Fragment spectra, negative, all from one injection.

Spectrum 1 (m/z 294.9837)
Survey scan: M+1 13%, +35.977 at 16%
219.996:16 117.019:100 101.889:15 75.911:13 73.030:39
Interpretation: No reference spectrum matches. No formula scored well. Observed at 12.0 min. Collision energy 77.

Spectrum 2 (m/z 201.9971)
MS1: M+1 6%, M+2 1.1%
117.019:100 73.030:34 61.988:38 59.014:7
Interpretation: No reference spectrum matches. No formula scored well. Observed at 12.0 min. Collision energy 77.

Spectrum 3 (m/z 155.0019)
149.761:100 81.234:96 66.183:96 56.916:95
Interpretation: Best ion formula, uncertain: C3H7O5S-. A better scan would help confirm this. Some main peaks are unassigned, so the spectrum may be mixed. Observed at 12.0 min. Collision energy 77.

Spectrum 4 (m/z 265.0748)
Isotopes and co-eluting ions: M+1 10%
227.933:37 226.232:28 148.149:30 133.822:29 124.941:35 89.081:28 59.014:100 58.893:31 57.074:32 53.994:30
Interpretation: Best ion formula, uncertain: C10H17O6S-. A better scan would help confirm this. Some main peaks are unassigned, so the spectrum may be mixed. Observed at 12.0 min. Collision energy 77.

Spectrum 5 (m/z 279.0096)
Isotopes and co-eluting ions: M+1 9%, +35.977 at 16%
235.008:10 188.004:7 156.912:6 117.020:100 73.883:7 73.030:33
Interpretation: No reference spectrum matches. Tentative formulas, best first: C7H7N2O10- 0.09. Observed at 12.0 min. Collision energy 77.

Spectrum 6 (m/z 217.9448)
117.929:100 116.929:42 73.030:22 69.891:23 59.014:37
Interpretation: Reads as inorganic or metal-containing ion. A better scan would help confirm this. (p = 0.78) The spectrum may be mixed. Observed at 12.0 min. Collision energy 77.

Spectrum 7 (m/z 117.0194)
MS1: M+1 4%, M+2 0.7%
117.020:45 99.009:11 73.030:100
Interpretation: Tentatively Succinic acid, O=C(O)CCC(=O)O or a related isomer (C4H6O4, [M-H]-). (p = 0.62). Observed at 12.0 min. Collision energy 77.
Possible structures for C4H6O4 [M-H]- (probability): Succinic acid, O=C(O)CCC(=O)O, p=44%; not listed, p=56%
Assigned peaks: 117.020 = precursor; 99.009 = C4H3O3- (loss of H2O); 73.030 = C3H5O2- (loss of CO2)

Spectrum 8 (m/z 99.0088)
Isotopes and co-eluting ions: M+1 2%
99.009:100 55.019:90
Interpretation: Ion C4H3O3-, likely [M-H]- of C4H4O3; structure open. A better scan would help confirm this. (p = 0.88). Observed at 12.0 min. Collision energy 77.
Possible structures for C4H4O3 [M-H]- (probability): Succinic anhydride, O=C1CCC(=O)O1, p=31%; not listed, p=69%
Assigned peaks: 99.009 = precursor; 55.019 = C3H3O- (loss of CO2)

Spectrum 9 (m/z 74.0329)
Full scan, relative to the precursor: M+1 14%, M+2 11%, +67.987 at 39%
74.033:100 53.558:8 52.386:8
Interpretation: Ion formula C3H5O2-; adduct and structure open. What was isolated is the M+1 isotope of that ion. Observed at 12.0 min. Collision energy 77.

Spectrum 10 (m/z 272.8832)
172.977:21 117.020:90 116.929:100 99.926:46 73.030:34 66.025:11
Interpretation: Reads as inorganic or metal-containing ion. (p = 0.80) The spectrum may be mixed. Observed at 12.0 min. Collision energy 77.

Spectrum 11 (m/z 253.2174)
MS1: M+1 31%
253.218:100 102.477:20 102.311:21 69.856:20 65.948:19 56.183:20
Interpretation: Ion formula C16H29O2-; adduct and structure open. A better scan would help confirm this. Observed at 12.0 min. Collision energy 77.

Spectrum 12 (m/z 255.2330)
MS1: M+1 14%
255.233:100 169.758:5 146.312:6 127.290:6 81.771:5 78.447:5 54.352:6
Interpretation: Best ion formula, uncertain: C16H31O2-. A better scan would help confirm this. Observed at 12.0 min. Collision energy 77.

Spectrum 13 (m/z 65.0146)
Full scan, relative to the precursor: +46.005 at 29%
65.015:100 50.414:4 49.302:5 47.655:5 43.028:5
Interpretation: Best ion formula, uncertain: C3HN2-. Possibly formed in the source. Observed at 12.0 min. Collision energy 77.

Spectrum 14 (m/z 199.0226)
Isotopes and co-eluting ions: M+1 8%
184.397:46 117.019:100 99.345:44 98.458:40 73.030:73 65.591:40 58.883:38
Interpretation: Best ion formula, uncertain: C6H8NaO6-. This ion alone may not settle the call. Some main peaks are unassigned, so the spectrum may be mixed. Observed at 12.0 min. Collision energy 77.

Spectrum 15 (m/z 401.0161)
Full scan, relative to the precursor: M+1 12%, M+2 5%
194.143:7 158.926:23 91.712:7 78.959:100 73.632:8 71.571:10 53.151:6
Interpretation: [M-H]- of C10H16N2O11P2; probably TDP, Cc1cn(C2CC(O)C(COP(=O)(O)OP(=O)(O)O)O2)c(=O)[nH]c1=O or a near isomer. (p = 0.86). Observed at 12.0 min. Collision energy 77.
Possible structures for C10H16N2O11P2 [M-H]- (probability): TDP, Cc1cn(C2CC(O)C(COP(=O)(O)OP(=O)(O)O)O2)c(=O)[nH]c1=O, p=48%; Thymidine-3',5'-diphosphate, Cc1cn(C2CC(OP(=O)(O)O)C(COP(=O)(O)O)O2)c(=O)[nH]c1=O, p=21%; Cc1cn(C2CC(OP(=O)(O)OP(=O)(O)O)C(CO)O2)c(=O)[nH]c1=O, p=7%; not listed, p=24%
Assigned peaks: 78.959 = O3P-

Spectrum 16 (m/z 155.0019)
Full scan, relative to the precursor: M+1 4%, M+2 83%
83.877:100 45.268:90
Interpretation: Best ion formula, uncertain: C3H7O5S-. A better scan would help confirm this. Observed at 12.0 min. Collision energy 77.

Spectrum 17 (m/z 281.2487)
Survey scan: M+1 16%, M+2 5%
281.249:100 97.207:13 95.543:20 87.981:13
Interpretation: Ion formula C18H33O2-; adduct and structure open. A better scan would help confirm this. Observed at 12.1 min. Collision energy 77.

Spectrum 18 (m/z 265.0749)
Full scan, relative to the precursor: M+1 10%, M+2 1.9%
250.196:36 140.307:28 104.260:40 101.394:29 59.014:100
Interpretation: Best ion formula, uncertain: C10H17O6S-. A better scan would help confirm this. Some main peaks are unassigned, so the spectrum may be mixed. Observed at 12.1 min. Collision energy 77.

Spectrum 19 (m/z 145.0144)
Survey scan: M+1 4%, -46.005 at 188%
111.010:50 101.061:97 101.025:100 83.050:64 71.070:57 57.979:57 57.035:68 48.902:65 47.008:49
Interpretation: Ion formula C5H5O5-; adduct and structure open. A better scan would help confirm this. Some main peaks are unassigned, so the spectrum may be mixed. Observed at 12.1 min. Collision energy 77.

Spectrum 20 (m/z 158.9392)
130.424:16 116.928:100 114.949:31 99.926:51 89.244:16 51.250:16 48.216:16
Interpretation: Reads as metal adduct ion. (p = 0.82). Observed at 12.1 min. Collision energy 77.

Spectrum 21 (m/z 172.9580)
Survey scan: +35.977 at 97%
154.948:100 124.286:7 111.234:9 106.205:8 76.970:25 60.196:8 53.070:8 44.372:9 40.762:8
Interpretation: Best ion formula, uncertain: C2H5O5S2-. A better scan would help confirm this. (p = 0.87). Observed at 12.1 min. Collision energy 77.
Assigned peaks: 154.948 = C2H3O4S2- (loss of H2O); 76.970 = CHO2S- (loss of CH4O3S)

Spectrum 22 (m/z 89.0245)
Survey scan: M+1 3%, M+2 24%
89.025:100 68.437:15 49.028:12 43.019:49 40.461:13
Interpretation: Ion formula C3H5O3-; adduct and structure open. A better scan would help confirm this. (p = 0.98). Observed at 12.1 min. Collision energy 77.
Assigned peaks: 89.025 = precursor; 43.019 = C2H3O- (loss of CH2O2)

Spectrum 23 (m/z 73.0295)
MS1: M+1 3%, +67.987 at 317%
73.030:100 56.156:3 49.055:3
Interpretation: Ion formula C3H5O2-; adduct and structure open. Possibly formed in the source. Observed at 12.1 min. Collision energy 77.

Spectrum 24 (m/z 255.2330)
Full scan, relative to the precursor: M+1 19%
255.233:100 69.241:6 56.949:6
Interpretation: Ion formula C16H31O2-; adduct and structure open. A better scan would help confirm this. Observed at 12.1 min. Collision energy 77.

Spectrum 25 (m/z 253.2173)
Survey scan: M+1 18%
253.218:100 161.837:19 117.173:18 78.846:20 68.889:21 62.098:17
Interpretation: Ion formula C16H29O2-; adduct and structure open. A better scan would help confirm this. Observed at 12.1 min. Collision energy 77.

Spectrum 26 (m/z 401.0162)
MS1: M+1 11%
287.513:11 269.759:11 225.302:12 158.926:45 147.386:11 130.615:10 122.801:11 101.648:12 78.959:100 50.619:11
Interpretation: [M-H]- of C10H16N2O11P2; probably TDP, Cc1cn(C2CC(O)C(COP(=O)(O)OP(=O)(O)O)O2)c(=O)[nH]c1=O or a near isomer. Some main peaks are unassigned, so the spectrum may be mixed. Observed at 12.1 min. Collision energy 77.

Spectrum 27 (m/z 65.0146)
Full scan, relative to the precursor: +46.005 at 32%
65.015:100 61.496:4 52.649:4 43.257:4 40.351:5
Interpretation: Best ion formula, uncertain: C3HN2-. A better scan would help confirm this. Observed at 12.1 min. Collision energy 77.

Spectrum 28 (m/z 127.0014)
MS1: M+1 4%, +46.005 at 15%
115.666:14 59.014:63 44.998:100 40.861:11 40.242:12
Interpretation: Probably not a sample metabolite as such: salt cluster ion, C3H4O4Na-. (p = 0.97). Observed at 12.1 min. Collision energy 77.

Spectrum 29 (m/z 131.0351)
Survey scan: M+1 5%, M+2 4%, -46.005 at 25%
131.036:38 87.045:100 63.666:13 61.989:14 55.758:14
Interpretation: Ion formula C5H7O4-; adduct and structure open. (p = 1.00). Observed at 12.1 min. Collision energy 77.
Assigned peaks: 131.036 = precursor; 87.045 = C4H7O2- (loss of CO2)

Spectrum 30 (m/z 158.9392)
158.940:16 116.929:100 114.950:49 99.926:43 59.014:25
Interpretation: Reads as inorganic or metal-containing ion. (p = 0.80). Observed at 12.1 min. Collision energy 77.

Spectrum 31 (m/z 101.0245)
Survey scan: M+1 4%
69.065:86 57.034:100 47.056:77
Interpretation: Ion C4H5O3-, likely [M-H]- of C4H6O3; structure open. Observed at 12.1 min. Collision energy 77.

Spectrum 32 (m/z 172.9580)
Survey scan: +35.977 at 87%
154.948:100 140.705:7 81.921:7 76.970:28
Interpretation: Best ion formula, uncertain: C2H5O5S2-. A better scan would help confirm this. (p = 0.87). Observed at 12.1 min. Collision energy 77.
Assigned peaks: 154.948 = C2H3O4S2- (loss of H2O); 76.970 = CHO2S- (loss of CH4O3S)

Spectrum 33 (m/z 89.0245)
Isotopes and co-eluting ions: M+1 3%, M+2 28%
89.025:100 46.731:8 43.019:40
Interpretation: Ion formula C3H5O3-; adduct and structure open. A better scan would help confirm this. (p = 0.98). Observed at 12.1 min. Collision energy 77.
Assigned peaks: 89.025 = precursor; 43.019 = C2H3O- (loss of CH2O2)

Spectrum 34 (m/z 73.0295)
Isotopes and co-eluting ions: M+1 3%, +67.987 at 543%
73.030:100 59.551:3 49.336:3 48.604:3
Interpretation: Ion formula C3H5O2-; adduct and structure open. A better scan would help confirm this. Observed at 12.2 min. Collision energy 77.

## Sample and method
Organism or sample type: Escherichia coli
MS platform: Thermo Orbitrap Exploris 240
Preparation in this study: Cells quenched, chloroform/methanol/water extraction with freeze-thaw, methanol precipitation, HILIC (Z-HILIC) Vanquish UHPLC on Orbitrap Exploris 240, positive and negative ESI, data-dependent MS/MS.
Strain: clinical isolate
Material: bacterial cell pellet
Treatment: untreated growth control
Time: 2 h
Sample: sample source: E coli bacteria medium supernatant
Study: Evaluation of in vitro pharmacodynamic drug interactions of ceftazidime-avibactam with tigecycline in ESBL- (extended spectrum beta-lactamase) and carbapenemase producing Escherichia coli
